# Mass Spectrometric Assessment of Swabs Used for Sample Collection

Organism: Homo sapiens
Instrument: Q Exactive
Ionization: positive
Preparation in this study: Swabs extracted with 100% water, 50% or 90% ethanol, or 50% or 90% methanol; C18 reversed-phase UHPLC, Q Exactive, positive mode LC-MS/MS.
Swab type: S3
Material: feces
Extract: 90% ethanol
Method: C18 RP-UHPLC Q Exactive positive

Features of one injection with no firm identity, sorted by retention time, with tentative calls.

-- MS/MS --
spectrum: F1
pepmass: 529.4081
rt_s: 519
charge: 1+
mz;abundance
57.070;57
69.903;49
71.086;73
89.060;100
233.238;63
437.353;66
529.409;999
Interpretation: Ion C28H58NaO7+, likely [M+Na]+ of C28H58O7; structure open. Likely class: Organooxygen compounds. Another ion of the same compound would help confirm this.
Peak assignments: 57.070 = C4H9+; 71.086 = C5H11+; 529.409 = precursor

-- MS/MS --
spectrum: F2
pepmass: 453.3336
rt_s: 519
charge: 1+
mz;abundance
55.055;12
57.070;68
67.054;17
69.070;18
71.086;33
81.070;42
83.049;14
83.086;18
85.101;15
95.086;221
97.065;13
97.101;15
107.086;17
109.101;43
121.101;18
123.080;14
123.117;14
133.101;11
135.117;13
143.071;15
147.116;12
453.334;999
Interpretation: Low-mass fragments fit 147.116 C11H15+, 143.071 C7H11O3+, 135.117 C10H15+, 123.117 C9H15+, 109.101 C8H13+, 107.086 C8H11+, 97.101 C7H13+, 95.086 C7H11+, 85.101 C6H13+, 83.086 C6H11+, 83.049 C5H7O+, 81.070 C6H9+, 71.086 C5H11+, 69.070 C5H9+, 67.054 C5H7+, 57.070 C4H9+, 55.055 C4H7+. Ranked ion formulas (unconfirmed): C23H50O6P+ (100% of fragment height); C25H45N2O5+ (100% of fragment height).

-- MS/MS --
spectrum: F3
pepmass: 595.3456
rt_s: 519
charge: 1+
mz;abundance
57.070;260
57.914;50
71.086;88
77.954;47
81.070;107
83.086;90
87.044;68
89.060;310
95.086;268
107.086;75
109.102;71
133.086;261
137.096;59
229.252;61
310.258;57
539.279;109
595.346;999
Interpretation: Low-mass fragments fit 133.086 C6H13O3+, 109.102 C8H13+, 107.086 C8H11+, 95.086 C7H11+, 89.060 C4H9O2+, 87.044 C4H7O2+, 83.086 C6H11+, 81.070 C6H9+, 71.086 C5H11+, 57.070 C4H9+. Ranked ion formulas (unconfirmed): C30H52NaO10+ (81% of fragment height); C32H51O10+ (81% of fragment height).

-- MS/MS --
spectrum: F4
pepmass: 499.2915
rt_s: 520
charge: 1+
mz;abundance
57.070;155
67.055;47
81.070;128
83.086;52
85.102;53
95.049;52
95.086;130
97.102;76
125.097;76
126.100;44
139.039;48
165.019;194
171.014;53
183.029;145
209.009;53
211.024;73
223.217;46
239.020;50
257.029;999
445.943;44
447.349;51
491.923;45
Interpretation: Low-mass fragments fit 97.102 C7H13+, 95.086 C7H11+, 95.049 C6H7O+, 85.102 C6H13+, 83.086 C6H11+, 81.070 C6H9+, 57.070 C4H9+. Ranked ion formulas (unconfirmed): C26H43O9+ (86% of fragment height).

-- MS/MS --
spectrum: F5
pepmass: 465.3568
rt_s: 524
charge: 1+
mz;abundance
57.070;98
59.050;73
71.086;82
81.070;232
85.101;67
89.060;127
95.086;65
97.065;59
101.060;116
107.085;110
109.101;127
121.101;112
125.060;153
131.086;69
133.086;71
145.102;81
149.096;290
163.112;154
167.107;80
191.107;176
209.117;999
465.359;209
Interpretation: Ion formula probably C28H49O5+. This scan alone may not settle the call.
Peak assignments: 57.070 = C4H9+; 59.050 = C3H7O+; 71.086 = C5H11+; 81.070 = C6H9+; 85.101 = C6H13+; 95.086 = C7H11+; 97.065 = C6H9O+; 101.060 = C5H9O2+; 107.085 = C8H11+; 109.101 = C8H13+; 125.060 = C7H9O2+; 131.086 = C10H11+; 145.102 = C11H13+; 149.096 = C10H13O+; 163.112 = C11H15O+; 167.107 = C10H15O2+; 191.107 = C12H15O2+; 209.117 = C12H17O3+; 465.359 = precursor

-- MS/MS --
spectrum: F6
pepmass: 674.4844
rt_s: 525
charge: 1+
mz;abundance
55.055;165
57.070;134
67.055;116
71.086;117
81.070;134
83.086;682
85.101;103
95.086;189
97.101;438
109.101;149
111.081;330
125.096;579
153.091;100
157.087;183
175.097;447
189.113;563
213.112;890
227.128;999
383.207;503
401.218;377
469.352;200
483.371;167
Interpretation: Ion formula probably C36H68NO10+.
Peak assignments: 55.055 = C4H7+; 57.070 = C4H9+; 67.055 = C5H7+; 71.086 = C5H11+; 81.070 = C6H9+; 83.086 = C6H11+; 85.101 = C6H13+; 95.086 = C7H11+; 97.101 = C7H13+; 109.101 = C8H13+; 111.081 = C7H11O+; 153.091 = C9H13O2+; 157.087 = C8H13O3+; 175.097 = C8H15O4+; 189.113 = C9H17O4+; 213.112 = C11H17O4+; 227.128 = C12H19O4+; 401.218 = C20H33O8+; 469.352 = C27H49O6+

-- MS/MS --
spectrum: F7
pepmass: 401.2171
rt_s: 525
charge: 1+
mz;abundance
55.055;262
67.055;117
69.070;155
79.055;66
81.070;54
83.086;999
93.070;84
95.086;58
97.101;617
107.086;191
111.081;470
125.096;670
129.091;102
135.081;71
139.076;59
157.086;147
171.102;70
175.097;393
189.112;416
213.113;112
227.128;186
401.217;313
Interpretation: Ion formula probably C20H33O8+.
Peak assignments: 55.055 = C4H7+; 67.055 = C5H7+; 69.070 = C5H9+; 79.055 = C6H7+; 81.070 = C6H9+; 83.086 = C6H11+; 93.070 = C7H9+; 95.086 = C7H11+; 97.101 = C7H13+; 107.086 = C8H11+; 111.081 = C7H11O+; 129.091 = C7H13O2+; 135.081 = C9H11O+; 139.076 = C8H11O2+; 157.086 = C8H13O3+; 171.102 = C9H15O3+; 175.097 = C8H15O4+; 189.112 = C9H17O4+; 213.113 = C11H17O4+ (C9H16O4 lost); 227.128 = C12H19O4+ (C8H14O4 lost); 401.217 = precursor

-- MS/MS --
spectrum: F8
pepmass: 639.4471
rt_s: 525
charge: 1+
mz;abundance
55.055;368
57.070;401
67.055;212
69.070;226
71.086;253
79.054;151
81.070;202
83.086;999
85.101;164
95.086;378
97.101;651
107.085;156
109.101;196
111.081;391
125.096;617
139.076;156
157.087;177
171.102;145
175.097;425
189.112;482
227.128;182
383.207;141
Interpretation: Ion formula probably C36H63O9+.
Peak assignments: 55.055 = C4H7+; 57.070 = C4H9+; 67.055 = C5H7+; 69.070 = C5H9+; 71.086 = C5H11+; 79.054 = C6H7+; 81.070 = C6H9+; 83.086 = C6H11+; 85.101 = C6H13+; 95.086 = C7H11+; 97.101 = C7H13+; 107.085 = C8H11+; 109.101 = C8H13+; 111.081 = C7H11O+; 139.076 = C8H11O2+; 157.087 = C8H13O3+; 171.102 = C9H15O3+; 175.097 = C8H15O4+; 189.112 = C9H17O4+; 227.128 = C12H19O4+; 383.207 = C20H31O7+
